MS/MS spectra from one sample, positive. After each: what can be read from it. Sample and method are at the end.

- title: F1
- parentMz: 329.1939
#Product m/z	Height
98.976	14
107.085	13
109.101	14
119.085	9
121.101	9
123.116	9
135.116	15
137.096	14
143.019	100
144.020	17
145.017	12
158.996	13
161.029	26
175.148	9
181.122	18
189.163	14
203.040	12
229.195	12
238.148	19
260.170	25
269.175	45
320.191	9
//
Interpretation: By mass alone: 135.116 C10H15+, 123.116 C9H15+, 121.101 C9H13+, 119.085 C9H11+, 109.101 C8H13+, 107.085 C8H11+. Eluted at 8.6 min.

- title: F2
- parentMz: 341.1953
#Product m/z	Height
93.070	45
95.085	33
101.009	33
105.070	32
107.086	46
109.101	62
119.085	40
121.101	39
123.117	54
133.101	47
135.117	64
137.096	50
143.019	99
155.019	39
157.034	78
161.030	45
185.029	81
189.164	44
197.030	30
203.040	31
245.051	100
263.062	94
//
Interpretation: By mass alone: 135.117 C10H15+, 133.101 C10H13+, 123.117 C9H15+, 121.101 C9H13+, 119.085 C9H11+, 109.101 C8H13+, 107.086 C8H11+, 105.070 C8H9+, 95.085 C7H11+, 93.070 C7H9+. Eluted at 8.8 min.

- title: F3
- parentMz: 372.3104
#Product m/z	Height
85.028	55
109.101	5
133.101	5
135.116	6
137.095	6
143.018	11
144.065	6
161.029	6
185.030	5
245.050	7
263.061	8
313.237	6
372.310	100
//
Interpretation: Ion formula probably C21H42NO4+. Eluted at 9.5 min.
Peak formulas, by exact mass: 85.028 = C4H5O2+; 109.101 = C8H13+; 133.101 = C10H13+; 135.116 = C10H15+; 137.095 = C9H13O+; 144.065 = C6H10NO3+; 313.237 = C18H33O4+ (loss of C3H9N); 372.310 = C21H42NO4+ precursor

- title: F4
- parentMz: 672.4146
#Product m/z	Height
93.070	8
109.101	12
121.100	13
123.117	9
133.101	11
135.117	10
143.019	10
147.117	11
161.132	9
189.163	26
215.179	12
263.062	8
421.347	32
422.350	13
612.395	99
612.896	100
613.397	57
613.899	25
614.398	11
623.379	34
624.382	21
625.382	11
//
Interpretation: Mass differences fit C2H4O2 to 612.395. By mass alone: 161.132 C12H17+, 147.117 C11H15+, 135.117 C10H15+, 133.101 C10H13+, 123.117 C9H15+, 109.101 C8H13+, 93.070 C7H9+. Eluted at 9.6 min.

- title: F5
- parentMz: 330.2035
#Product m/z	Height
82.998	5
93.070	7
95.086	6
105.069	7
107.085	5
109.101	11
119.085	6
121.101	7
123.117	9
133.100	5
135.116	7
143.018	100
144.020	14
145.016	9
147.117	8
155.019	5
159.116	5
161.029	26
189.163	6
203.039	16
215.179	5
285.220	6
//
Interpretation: By mass alone: 147.117 C11H15+, 135.116 C10H15+, 133.100 C10H13+, 123.117 C9H15+, 121.101 C9H13+, 119.085 C9H11+, 109.101 C8H13+, 105.069 C8H9+, 95.086 C7H11+, 93.070 C7H9+. Eluted at 9.6 min.

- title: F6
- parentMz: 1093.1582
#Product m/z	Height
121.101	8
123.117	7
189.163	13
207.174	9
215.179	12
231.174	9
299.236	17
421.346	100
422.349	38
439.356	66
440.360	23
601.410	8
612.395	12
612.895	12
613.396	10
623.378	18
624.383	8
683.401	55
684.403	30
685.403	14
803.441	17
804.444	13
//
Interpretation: By mass alone: 123.117 C9H15+, 121.101 C9H13+. Eluted at 9.6 min.

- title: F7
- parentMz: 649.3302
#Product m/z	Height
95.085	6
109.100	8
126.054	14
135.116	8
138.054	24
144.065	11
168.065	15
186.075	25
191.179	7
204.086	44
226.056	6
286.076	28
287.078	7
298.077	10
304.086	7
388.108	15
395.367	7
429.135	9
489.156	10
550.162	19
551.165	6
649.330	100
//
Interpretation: By mass alone: 144.065 C6H10NO3+, 135.116 C10H15+, 109.100 C8H13+, 95.085 C7H11+. Eluted at 9.7 min.

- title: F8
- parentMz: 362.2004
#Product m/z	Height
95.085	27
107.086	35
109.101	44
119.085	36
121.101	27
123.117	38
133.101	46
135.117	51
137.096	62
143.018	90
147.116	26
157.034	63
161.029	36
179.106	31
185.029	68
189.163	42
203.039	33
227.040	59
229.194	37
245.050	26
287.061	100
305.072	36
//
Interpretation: By mass alone: 147.116 C11H15+, 135.117 C10H15+, 133.101 C10H13+, 123.117 C9H15+, 121.101 C9H13+, 119.085 C9H11+, 109.101 C8H13+, 107.086 C8H11+, 95.085 C7H11+. Eluted at 10.0 min.

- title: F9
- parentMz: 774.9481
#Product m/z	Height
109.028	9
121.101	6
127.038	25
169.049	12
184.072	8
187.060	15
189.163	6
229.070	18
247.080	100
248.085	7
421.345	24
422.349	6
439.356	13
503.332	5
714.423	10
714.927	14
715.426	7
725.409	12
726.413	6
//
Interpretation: Mass differences fit C2H4O2 to 714.927. By mass alone: 121.101 C9H13+. Eluted at 11.0 min.

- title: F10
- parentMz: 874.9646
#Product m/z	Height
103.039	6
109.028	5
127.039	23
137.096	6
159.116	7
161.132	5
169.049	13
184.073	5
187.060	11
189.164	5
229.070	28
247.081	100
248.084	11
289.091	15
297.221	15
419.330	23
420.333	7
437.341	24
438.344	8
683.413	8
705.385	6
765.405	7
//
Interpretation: By mass alone: 159.116 C12H15+, 103.039 C4H7O3+. Eluted at 12.0 min.

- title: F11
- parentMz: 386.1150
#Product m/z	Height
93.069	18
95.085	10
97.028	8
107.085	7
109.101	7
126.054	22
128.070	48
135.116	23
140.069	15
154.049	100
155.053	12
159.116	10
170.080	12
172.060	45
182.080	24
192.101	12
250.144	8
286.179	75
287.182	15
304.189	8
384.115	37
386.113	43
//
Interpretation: By mass alone: 135.116 C10H15+, 109.101 C8H13+, 107.085 C8H11+, 95.085 C7H11+, 93.069 C7H9+. Eluted at 12.7 min.

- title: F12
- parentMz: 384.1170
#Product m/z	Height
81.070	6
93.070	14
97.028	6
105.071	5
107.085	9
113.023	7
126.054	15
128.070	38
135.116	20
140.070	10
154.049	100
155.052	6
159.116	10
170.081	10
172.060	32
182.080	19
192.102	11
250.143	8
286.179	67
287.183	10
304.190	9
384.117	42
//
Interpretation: By mass alone: 159.116 C12H15+, 135.116 C10H15+, 113.023 C5H5O3+, 107.085 C8H11+, 93.070 C7H9+, 81.070 C6H9+. Eluted at 12.7 min.

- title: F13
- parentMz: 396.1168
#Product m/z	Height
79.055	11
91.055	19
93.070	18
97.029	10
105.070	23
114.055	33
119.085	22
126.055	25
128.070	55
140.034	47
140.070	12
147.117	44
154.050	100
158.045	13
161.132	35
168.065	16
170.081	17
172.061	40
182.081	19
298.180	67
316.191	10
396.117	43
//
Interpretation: By mass alone: 161.132 C12H17+, 147.117 C11H15+, 140.034 C6H6NO3+, 119.085 C9H11+, 114.055 C5H8NO2+, 105.070 C8H9+, 93.070 C7H9+, 91.055 C7H7+, 79.055 C6H7+. Possible markers: 91.055 (benzyl or tropylium). Eluted at 12.8 min.

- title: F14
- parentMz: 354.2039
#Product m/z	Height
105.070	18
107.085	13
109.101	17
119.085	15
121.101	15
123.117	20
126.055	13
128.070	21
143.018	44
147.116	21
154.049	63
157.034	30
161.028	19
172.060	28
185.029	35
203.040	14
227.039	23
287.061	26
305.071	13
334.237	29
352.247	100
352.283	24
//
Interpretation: By mass alone: 147.116 C11H15+, 123.117 C9H15+, 121.101 C9H13+, 119.085 C9H11+, 109.101 C8H13+, 107.085 C8H11+, 105.070 C8H9+. Eluted at 12.9 min.

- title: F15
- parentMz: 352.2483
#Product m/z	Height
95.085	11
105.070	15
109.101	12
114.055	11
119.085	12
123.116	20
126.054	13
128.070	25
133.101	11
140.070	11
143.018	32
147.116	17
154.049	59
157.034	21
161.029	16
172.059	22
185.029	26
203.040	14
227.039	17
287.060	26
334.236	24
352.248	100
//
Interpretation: Ion formula probably C20H34NO4+. Eluted at 12.9 min.
Peak formulas, by exact mass: 95.085 = C7H11+; 105.070 = C8H9+; 109.101 = C8H13+; 114.055 = C5H8NO2+; 119.085 = C9H11+; 123.116 = C9H15+; 126.054 = C6H8NO2+; 128.070 = C6H10NO2+; 133.101 = C10H13+; 140.070 = C7H10NO2+; 147.116 = C11H15+; 154.049 = C7H8NO3+; 172.059 = C7H10NO4+; 334.236 = C20H32NO3+ (loss of H2O); 352.248 = C20H34NO4+ precursor

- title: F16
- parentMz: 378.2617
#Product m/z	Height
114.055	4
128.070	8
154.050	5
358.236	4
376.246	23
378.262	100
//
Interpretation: Ion formula probably C20H37NNaO4+. This ion alone may not settle the call. Eluted at 13.8 min.

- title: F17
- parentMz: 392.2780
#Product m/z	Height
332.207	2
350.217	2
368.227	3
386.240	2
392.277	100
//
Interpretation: The ion is C21H39NNaO4+. This ion alone may not settle the call. Eluted at 14.2 min.

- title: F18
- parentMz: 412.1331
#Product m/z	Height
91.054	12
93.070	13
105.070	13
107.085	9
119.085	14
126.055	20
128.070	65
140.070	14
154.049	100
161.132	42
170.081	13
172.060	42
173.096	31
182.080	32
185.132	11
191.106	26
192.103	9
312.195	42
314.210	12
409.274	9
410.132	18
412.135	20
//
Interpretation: Candidate ion formulas, none certain: C17H22N3O9+ (82% of fragment height). By mass alone: 161.132 C12H17+, 119.085 C9H11+, 107.085 C8H11+, 105.070 C8H9+, 93.070 C7H9+, 91.054 C7H7+. Eluted at 14.4 min.

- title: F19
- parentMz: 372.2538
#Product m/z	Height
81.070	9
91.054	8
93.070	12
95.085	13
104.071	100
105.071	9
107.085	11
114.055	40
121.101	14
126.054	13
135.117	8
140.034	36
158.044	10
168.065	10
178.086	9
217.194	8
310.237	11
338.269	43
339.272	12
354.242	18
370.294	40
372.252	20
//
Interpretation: Likely formula C23H33NO3 ([M+H]+, ion C23H34NO3+). Eluted at 14.5 min.
Peak formulas, by exact mass: 81.070 = C6H9+; 91.054 = C7H7+; 93.070 = C7H9+; 95.085 = C7H11+; 104.071 = C4H10NO2+; 107.085 = C8H11+; 114.055 = C5H8NO2+; 121.101 = C9H13+; 126.054 = C6H8NO2+; 135.117 = C10H15+; 140.034 = C6H6NO3+; 168.065 = C8H10NO3+; 178.086 = C10H12NO2+; 217.194 = C16H25+; 354.242 = C23H32NO2+ (loss of H2O); 372.252 = C23H34NO3+ precursor

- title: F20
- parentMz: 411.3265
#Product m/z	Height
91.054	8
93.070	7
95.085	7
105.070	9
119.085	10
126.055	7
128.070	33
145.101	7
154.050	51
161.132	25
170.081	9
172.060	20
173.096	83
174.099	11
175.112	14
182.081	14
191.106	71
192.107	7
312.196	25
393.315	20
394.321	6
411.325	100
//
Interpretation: Likely formula C28H42O2 ([M+H]+, ion C28H43O2+). Eluted at 14.5 min.
Peak formulas, by exact mass: 91.054 = C7H7+; 93.070 = C7H9+; 95.085 = C7H11+; 105.070 = C8H9+; 119.085 = C9H11+; 145.101 = C11H13+; 161.132 = C12H17+; 173.096 = C12H13O+; 175.112 = C12H15O+; 191.106 = C12H15O2+; 393.315 = C28H41O+ (loss of H2O); 411.325 = C28H43O2+ precursor
Candidates, with the chance of each: C=C(CCC(C)C1CCC2C3=C(CCC21C)C1(C)CCC(O)CC1=CC3=O)C(C)C as [M+H]+ (in silico) 0.09; Ergosterol peroxide, CC(C)C(C)C=CC(C)C1CCC2C1(C)CCC1C23C=CC2(CC(O)CCC12C)OO3 as [M+H-H2O]+ 0.04; not listed 0.87

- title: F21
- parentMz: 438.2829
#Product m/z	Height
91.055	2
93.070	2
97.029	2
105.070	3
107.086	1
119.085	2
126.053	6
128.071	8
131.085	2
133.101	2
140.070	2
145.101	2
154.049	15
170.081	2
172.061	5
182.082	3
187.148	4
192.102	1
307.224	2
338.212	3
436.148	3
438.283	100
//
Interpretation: Ion formula probably C22H41NNaO6+. This ion alone may not settle the call. Eluted at 14.5 min.
Peak formulas, by exact mass: 91.055 = C7H7+; 93.070 = C7H9+; 97.029 = C5H5O2+; 105.070 = C8H9+; 107.086 = C8H11+; 119.085 = C9H11+; 126.053 = C4H9NNaO2+; 128.071 = C6H10NO2+; 131.085 = C10H11+; 133.101 = C10H13+; 140.070 = C7H10NO2+; 145.101 = C11H13+; 154.049 = C7H8NO3+; 170.081 = C8H12NO3+; 172.061 = C7H10NO4+; 182.082 = C9H12NO3+; 187.148 = C14H19+; 192.102 = C11H14NO2+; 438.283 = C22H41NNaO6+ precursor

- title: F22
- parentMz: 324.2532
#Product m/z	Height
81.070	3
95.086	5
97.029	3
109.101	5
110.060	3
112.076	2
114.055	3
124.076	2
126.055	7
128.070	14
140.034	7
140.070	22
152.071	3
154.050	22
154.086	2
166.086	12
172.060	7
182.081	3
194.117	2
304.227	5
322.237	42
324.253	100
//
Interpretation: Likely formula C19H33NO3 ([M+H]+, ion C19H34NO3+). Class: Pyrrolidines. Eluted at 14.8 min.
Peak formulas, by exact mass: 81.070 = C6H9+; 95.086 = C7H11+; 97.029 = C5H5O2+; 109.101 = C8H13+; 110.060 = C6H8NO+; 112.076 = C6H10NO+; 114.055 = C5H8NO2+; 124.076 = C7H10NO+; 126.055 = C6H8NO2+; 128.070 = C6H10NO2+; 140.034 = C6H6NO3+; 140.070 = C7H10NO2+; 152.071 = C8H10NO2+; 154.050 = C7H8NO3+; 154.086 = C8H12NO2+; 166.086 = C9H12NO2+; 182.081 = C9H12NO3+; 194.117 = C11H16NO2+; 324.253 = C19H34NO3+ precursor
Candidates for C19H33NO3 [M+H]+, with the chance of each: Melophlin O, CCC(C)CCCCCCCCC(O)=C1C(=O)C(C)N(C)C1=O 0.15; Melophlin N, CC(C)CCCCCCCCCC(O)=C1C(=O)C(C)N(C)C1=O 0.12; Melophlin C, CCCCCCCC(C)CCCC(O)=C1C(=O)C(C)N(C)C1=O 0.09; melophlin B, CCCCCCCCC(C)CCC(O)=C1C(=O)C(C)N(C)C1=O 0.06; not listed 0.58

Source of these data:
Organism: Melophlus (sponge)
Preparation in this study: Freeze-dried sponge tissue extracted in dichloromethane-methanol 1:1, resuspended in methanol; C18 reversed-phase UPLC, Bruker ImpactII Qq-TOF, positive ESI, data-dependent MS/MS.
Run details: material: frozen sponge tissue; method: C18 reversed phase, positive ESI, Bruker ImpactII Qq-TOF; extract: dichloromethane-methanol (1:1); setting: Guam
Study: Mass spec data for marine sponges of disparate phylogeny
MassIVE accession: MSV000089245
